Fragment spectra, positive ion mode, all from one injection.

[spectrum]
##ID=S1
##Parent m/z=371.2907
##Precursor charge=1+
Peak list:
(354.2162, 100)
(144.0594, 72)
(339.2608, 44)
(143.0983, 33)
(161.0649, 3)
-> Composition C20H39N2O4+; not identified further. This scan alone may not settle the call. Much of the strong signal is not assigned to this ion. Eluted at 6.8 min.

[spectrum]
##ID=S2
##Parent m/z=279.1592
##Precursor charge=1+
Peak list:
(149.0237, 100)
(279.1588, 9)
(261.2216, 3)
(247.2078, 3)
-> Tentatively Dibutyl phthalate, CCCCOC(=O)c1ccccc1C(=O)OCCCC or a related isomer (C16H22O4, [M+H]+). Class: Benzene and substituted derivatives. (p = 0.52). Eluted at 6.9 min.
Possible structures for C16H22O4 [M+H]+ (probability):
Dibutyl phthalate, CCCCOC(=O)c1ccccc1C(=O)OCCCC, p=0.52
Diisobutyl phthalate, CC(C)COC(=O)c1ccccc1C(=O)OCC(C)C, p=0.07
MEHP, CCCCC(CC)COC(=O)c1ccccc1C(=O)O, p=0.05
not listed, p=0.36
Peaks:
149.0237 C8H5O3+
279.1588 C16H23O4+ precursor

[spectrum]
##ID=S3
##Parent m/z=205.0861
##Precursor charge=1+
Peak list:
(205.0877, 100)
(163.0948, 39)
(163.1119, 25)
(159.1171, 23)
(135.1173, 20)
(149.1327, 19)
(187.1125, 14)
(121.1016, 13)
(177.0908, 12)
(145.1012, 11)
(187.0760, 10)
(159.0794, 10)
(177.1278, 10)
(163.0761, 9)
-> Tentative composition C12H13O3+. This scan alone may not settle the call. Eluted at 6.9 min.

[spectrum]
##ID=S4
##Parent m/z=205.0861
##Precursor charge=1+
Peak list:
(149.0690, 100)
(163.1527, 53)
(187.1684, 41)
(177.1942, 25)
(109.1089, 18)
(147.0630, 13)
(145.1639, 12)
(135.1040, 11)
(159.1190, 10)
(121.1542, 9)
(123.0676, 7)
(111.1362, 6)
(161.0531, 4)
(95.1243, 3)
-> Tentative composition C12H13O3+. This scan alone may not settle the call. Much of the strong signal is not assigned to this ion. Eluted at 6.9 min.

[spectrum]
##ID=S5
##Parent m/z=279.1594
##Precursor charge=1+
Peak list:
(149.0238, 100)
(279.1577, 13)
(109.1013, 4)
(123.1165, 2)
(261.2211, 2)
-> Tentatively Dibutyl phthalate, CCCCOC(=O)c1ccccc1C(=O)OCCCC or a related isomer (C16H22O4, [M+H]+). Class: Benzene and substituted derivatives. (p = 0.52). Eluted at 7.0 min.
Possible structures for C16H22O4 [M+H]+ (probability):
Dibutyl phthalate, CCCCOC(=O)c1ccccc1C(=O)OCCCC, p=0.52
Diisobutyl phthalate, CC(C)COC(=O)c1ccccc1C(=O)OCC(C)C, p=0.07
MEHP, CCCCC(CC)COC(=O)c1ccccc1C(=O)O, p=0.05
not listed, p=0.36
Peaks:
149.0238 C8H5O3+
279.1577 C16H23O4+ precursor

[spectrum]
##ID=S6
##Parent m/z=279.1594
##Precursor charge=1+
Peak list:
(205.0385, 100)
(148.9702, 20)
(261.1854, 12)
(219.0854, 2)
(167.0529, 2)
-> Composition C16H23O4+; not identified further. This scan alone may not settle the call. Much of the strong signal is not assigned to this ion. Eluted at 7.1 min.

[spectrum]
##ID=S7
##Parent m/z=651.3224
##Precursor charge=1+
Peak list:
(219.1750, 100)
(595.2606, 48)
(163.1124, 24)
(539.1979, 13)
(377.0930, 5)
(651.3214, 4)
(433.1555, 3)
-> Tentative formulas, best first: C30H51O15+, score 0.88. If C30H51O15+: peaks explained: 595.2606 C26H43O15+, 539.1979 C22H35O15+, 377.0930 C11H21O14+, 219.1750 C15H23O+, 163.1124 C11H15O+. Mass differences fit C4H8 to 595.2606. Eluted at 7.1 min.

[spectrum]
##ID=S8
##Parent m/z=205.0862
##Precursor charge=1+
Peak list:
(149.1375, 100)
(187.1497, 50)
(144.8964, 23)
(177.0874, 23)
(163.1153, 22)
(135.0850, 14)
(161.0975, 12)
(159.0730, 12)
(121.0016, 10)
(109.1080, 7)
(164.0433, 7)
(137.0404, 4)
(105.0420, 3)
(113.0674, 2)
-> Tentative composition C12H13O3+. This scan alone may not settle the call. Much of the strong signal is not assigned to this ion. Eluted at 7.1 min.

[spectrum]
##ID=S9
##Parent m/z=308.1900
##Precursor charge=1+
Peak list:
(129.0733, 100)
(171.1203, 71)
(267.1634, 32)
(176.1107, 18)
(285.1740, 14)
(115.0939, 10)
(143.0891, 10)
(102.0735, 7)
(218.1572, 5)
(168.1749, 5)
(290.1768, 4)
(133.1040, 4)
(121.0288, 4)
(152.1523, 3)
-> Tentative formulas, best first: C14H30NO4S+, score 0.71. Top candidate: [M+H]+ of C14H29NO4S. If C14H30NO4S+: fragments: 267.1634 C12H27O4S+, 218.1572 C11H24NOS+, 176.1107 C8H18NOS+, 171.1203 C10H19S+, 168.1749 C11H22N+, 143.0891 C8H15S+, 133.1040 C7H17S+, 129.0733 C7H13S+. Eluted at 7.1 min.

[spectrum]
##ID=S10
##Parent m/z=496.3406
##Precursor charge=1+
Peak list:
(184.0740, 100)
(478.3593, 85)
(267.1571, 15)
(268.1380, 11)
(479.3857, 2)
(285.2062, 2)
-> Tentative composition C24H51NO7P+. Class: Glycerophospholipids. (p = 0.86). Eluted at 7.2 min.
Peaks:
184.0740 C5H15NO4P+

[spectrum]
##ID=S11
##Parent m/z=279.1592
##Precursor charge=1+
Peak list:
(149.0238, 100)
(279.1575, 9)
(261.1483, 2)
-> Likely formula C16H22O4 ([M+H]+, ion C16H23O4+). Class: Benzene and substituted derivatives. This scan alone may not settle the call. (p = 0.93). Eluted at 7.2 min.
Possible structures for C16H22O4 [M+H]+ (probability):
Dibutyl phthalate, CCCCOC(=O)c1ccccc1C(=O)OCCCC, p=0.30
MEHP, CCCCC(CC)COC(=O)c1ccccc1C(=O)O, p=0.11
Octyl hydrogen phthalate, CCCCCCCCOC(=O)c1ccccc1C(=O)O, p=0.07
Diisobutyl phthalate, CC(C)COC(=O)c1ccccc1C(=O)OCC(C)C, p=0.06
not listed, p=0.46
Peaks:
149.0238 C8H5O3+
279.1575 C16H23O4+ precursor

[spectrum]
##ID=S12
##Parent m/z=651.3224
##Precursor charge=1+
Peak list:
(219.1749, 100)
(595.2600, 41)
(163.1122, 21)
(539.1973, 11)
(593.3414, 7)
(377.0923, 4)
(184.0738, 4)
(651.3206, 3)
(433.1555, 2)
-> Tentative formulas, best first: C30H51O15+, score 0.82. Top candidate: [M+H]+ of C30H50O15. If C30H51O15+: main product ions: 595.2600 C26H43O15+, 539.1973 C22H35O15+, 377.0923 C11H21O14+, 219.1749 C15H23O+, 163.1122 C11H15O+. Mass differences fit C4H8 to 595.2600. Eluted at 7.2 min.

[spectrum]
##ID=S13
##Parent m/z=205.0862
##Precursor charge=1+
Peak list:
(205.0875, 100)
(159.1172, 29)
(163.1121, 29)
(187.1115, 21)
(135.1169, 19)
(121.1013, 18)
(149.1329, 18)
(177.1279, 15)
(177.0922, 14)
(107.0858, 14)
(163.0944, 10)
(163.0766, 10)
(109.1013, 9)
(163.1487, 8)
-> Composition C12H13O3+; not identified further. This scan alone may not settle the call. Eluted at 7.4 min.

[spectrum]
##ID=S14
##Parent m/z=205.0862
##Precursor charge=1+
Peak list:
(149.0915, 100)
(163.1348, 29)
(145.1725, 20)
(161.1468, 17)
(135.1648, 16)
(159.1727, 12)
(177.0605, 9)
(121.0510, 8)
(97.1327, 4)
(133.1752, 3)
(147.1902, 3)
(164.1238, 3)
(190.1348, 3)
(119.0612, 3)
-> Tentative composition C12H13O3+. This scan alone may not settle the call. Much of the strong signal is not assigned to this ion. Eluted at 7.4 min.

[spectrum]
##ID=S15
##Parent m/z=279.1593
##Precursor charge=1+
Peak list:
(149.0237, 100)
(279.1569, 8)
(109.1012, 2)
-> Tentatively Dibutyl phthalate, CCCCOC(=O)c1ccccc1C(=O)OCCCC or a related isomer (C16H22O4, [M+H]+). Class: Benzene and substituted derivatives. (p = 0.52). Eluted at 7.4 min.
Possible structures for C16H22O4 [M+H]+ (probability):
Dibutyl phthalate, CCCCOC(=O)c1ccccc1C(=O)OCCCC, p=0.52
Diisobutyl phthalate, CC(C)COC(=O)c1ccccc1C(=O)OCC(C)C, p=0.07
MEHP, CCCCC(CC)COC(=O)c1ccccc1C(=O)O, p=0.05
not listed, p=0.36
Peaks:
149.0237 C8H5O3+
279.1569 C16H23O4+ precursor

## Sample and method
MS platform: LTQ Velos ETD
Preparation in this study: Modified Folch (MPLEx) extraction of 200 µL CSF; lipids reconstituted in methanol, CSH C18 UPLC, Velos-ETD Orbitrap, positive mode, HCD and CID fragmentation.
Method: lipidomics LC-MS/MS positive mode
Run type: pooled QC
Study: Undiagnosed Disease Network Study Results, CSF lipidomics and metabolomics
